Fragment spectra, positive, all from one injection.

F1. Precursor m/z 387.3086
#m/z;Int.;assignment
55.052;0.200;C4H7+
57.033;1.000;C3H5O+
57.070;0.368;C4H9+
72.998;0.078;
88.021;0.595;
93.059;0.101;
118.062;0.083;
169.088;0.137;
183.092;0.135;
184.107;0.107;
-> Tentative composition C22H43O5+. Retention time: 2.7 min.

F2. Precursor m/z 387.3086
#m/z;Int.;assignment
55.054;0.106;C4H7+
57.033;1.000;C3H5O+
57.069;0.449;C4H9+
67.055;0.229;C5H7+
72.997;0.130;
77.036;0.105;
88.021;0.420;
91.054;0.174;C7H7+
92.054;0.085;
169.086;0.139;C9H13O3+
-> Likely formula C22H42O5 ([M+H]+, ion C22H43O5+). This scan alone may not settle the call. Retention time: 2.7 min.

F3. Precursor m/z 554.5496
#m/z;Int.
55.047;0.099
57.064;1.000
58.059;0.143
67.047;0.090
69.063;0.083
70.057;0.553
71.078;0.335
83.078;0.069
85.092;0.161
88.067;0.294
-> Tentative composition C35H72NO3+. This scan alone may not settle the call. Much of the strong signal is not assigned to this ion. Retention time: 2.7 min.

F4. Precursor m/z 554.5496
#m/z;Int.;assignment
55.053;0.058;C4H7+
57.069;1.000;C4H9+
70.065;0.371;
71.085;0.321;C5H11+
73.027;0.060;C3H5O2+
85.102;0.123;C6H13+
88.075;0.399;
95.083;0.071;
102.090;0.073;
106.084;0.071;
-> Tentative composition C35H72NO3+. Retention time: 2.6 min.

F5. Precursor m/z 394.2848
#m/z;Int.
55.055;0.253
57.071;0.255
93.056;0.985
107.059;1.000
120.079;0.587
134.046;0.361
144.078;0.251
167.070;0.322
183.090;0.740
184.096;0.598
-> Low-mass fragments fit 57.071 C4H9+, 55.055 C4H7+. No confident formula. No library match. Retention time: 2.7 min.

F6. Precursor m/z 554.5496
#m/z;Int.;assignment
55.053;0.100;C4H7+
57.070;1.000;C4H9+
58.072;0.056;
69.068;0.062;C5H9+
70.064;0.475;
71.085;0.229;C5H11+
73.026;0.044;
85.099;0.045;
88.075;0.314;
95.084;0.088;C7H11+
-> Tentative composition C35H72NO3+. Retention time: 2.7 min.

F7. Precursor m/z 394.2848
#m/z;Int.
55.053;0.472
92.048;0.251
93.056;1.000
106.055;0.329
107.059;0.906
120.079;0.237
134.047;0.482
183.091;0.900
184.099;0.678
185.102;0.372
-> Low-mass fragments fit 55.053 C4H7+. No confident formula. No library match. Retention time: 2.7 min.

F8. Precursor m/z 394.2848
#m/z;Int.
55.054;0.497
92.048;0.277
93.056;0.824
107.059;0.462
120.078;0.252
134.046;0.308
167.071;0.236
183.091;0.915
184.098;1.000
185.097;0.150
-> Low-mass fragments fit 55.054 C4H7+. No confident formula. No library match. Retention time: 2.7 min.

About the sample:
Species: Antarctic bacteria
Acquired on: Agilent QTOF
Sample metadata: medium: ES
Title: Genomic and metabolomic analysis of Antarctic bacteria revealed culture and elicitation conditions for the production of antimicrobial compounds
